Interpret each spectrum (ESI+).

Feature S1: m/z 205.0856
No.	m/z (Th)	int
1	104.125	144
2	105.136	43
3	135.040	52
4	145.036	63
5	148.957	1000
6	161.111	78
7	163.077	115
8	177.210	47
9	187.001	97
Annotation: Best ion formula, uncertain: C12H13O3+. This scan alone may not settle the call. Some main peaks are unassigned, so the spectrum may be mixed. RT = 1060 s

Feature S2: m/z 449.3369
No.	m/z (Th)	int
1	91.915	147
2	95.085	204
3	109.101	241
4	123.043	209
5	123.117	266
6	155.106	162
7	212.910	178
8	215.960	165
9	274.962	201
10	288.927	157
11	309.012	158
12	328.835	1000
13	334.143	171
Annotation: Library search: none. No confident formula. Small ions: 123.117 C9H15+, 109.101 C8H13+. RT = 1074 s

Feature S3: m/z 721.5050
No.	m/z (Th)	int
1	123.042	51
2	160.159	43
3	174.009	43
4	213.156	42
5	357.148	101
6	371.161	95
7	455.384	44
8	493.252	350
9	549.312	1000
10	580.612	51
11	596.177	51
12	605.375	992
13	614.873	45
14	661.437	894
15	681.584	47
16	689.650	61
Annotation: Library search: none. Ranked ion formulas (unconfirmed): C42H71N2NaO4P+ (score 0.09, explains 77%). RT = 1025 s

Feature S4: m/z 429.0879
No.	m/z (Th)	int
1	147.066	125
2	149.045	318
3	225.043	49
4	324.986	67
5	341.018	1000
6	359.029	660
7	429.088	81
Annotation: Reads as siloxane background ion. RT = 979 s

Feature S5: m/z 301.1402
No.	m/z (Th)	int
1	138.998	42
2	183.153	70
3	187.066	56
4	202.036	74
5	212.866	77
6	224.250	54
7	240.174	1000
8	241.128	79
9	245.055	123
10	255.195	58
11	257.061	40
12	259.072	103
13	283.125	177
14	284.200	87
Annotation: The ion is C16H22NaO4+. This ion alone may not settle the call. RT = 1027 s

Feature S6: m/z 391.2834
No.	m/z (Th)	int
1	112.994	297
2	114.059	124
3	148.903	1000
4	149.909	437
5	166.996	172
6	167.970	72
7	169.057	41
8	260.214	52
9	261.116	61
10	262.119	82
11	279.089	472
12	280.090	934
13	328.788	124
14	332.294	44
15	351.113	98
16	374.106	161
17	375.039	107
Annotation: Best ion formula, uncertain: C24H39O4+. This scan alone may not settle the call. Some main peaks are unassigned, so the spectrum may be mixed. RT = 1064 s

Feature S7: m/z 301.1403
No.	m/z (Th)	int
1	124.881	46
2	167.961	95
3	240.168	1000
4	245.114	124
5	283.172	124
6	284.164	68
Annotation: The ion is C16H22NaO4+. This ion alone may not settle the call. RT = 1000 s

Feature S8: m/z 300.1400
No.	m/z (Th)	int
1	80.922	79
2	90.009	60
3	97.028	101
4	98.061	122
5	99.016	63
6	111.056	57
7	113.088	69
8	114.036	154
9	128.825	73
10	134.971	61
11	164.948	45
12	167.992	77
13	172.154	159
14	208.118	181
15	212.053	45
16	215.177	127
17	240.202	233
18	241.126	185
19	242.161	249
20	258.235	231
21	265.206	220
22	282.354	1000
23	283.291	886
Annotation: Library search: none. No confident formula. Small ions: 111.056 C5H7N2O+, 98.061 C5H8NO+. RT = 1078 s

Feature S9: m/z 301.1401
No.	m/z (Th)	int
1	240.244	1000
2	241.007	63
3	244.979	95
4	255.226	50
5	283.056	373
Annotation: The ion is C16H22NaO4+. This ion alone may not settle the call. RT = 976 s

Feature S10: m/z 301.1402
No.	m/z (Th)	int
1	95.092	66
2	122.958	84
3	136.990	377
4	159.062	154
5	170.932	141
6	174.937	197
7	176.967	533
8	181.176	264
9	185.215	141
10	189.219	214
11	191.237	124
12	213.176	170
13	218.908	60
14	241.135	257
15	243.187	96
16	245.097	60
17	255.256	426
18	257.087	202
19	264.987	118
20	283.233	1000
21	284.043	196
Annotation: The ion is C16H22NaO4+. This ion alone may not settle the call. RT = 1036 s

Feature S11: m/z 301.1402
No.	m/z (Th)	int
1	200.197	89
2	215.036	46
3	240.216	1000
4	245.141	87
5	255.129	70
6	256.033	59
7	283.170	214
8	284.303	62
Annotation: Best ion formula, uncertain: C16H22NaO4+. This scan alone may not settle the call. RT = 1045 s

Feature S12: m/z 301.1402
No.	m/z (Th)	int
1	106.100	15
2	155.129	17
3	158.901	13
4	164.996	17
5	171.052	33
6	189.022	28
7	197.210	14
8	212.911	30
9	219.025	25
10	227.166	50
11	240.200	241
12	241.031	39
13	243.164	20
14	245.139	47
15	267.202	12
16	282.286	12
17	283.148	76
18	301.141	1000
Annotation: The ion is C16H22NaO4+. This ion alone may not settle the call. RT = 1068 s

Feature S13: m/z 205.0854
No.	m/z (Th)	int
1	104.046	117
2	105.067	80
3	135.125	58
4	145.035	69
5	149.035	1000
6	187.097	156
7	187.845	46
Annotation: The ion is C12H13O3+. This scan alone may not settle the call. Some main peaks are unassigned, so the spectrum may be mixed. RT = 1014 s

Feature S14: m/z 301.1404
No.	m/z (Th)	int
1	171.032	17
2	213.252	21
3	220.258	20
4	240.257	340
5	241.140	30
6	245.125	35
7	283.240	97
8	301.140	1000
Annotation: Best ion formula, uncertain: C16H22NaO4+. This scan alone may not settle the call. RT = 1059 s

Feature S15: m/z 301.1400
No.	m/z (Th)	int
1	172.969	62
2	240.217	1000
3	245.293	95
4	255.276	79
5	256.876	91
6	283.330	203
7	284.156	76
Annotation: The ion is C16H22NaO4+. This ion alone may not settle the call. RT = 1018 s

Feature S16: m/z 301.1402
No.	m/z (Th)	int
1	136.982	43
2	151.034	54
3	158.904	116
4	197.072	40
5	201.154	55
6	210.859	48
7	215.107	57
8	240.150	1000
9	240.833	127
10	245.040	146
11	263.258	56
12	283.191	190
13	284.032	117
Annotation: Tentatively Butyl isobutyl phthalate, CCCCOC(=O)c1ccccc1C(=O)OCC(C)C or a related isomer (C16H22O4, [M+Na]+). Likely class: Benzene and substituted derivatives. This ion alone may not settle the call. RT = 991 s

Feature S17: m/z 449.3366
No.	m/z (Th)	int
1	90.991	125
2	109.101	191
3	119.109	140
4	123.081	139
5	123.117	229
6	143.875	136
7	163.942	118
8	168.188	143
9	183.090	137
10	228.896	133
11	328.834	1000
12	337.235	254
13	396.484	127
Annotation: Best ion formula, uncertain: C26H45N2O4+. This scan alone may not settle the call. RT = 1011 s

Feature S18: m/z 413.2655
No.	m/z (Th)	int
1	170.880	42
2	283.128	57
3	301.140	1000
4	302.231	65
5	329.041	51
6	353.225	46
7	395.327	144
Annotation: Best ion formula, uncertain: C24H38NaO4+. RT = 1071 s.
Candidates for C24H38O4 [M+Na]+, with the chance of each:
- Dioctyl Phthalate, CCCCCCCCOC(=O)c1ccccc1C(=O)OCCCCCCCC: 8%
- Diisooctyl phthalate, CC(C)CCCCCOC(=O)c1ccccc1C(=O)OCCCCCC(C)C: 5%
- other: 87%

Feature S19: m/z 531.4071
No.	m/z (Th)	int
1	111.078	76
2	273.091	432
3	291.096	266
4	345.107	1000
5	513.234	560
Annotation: Best ion formula, uncertain: C30H59O5S+. This scan alone may not settle the call. Some main peaks are unassigned, so the spectrum may be mixed. RT = 1003 s

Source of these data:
Mass spectrometer: LTQ Velos ETD
This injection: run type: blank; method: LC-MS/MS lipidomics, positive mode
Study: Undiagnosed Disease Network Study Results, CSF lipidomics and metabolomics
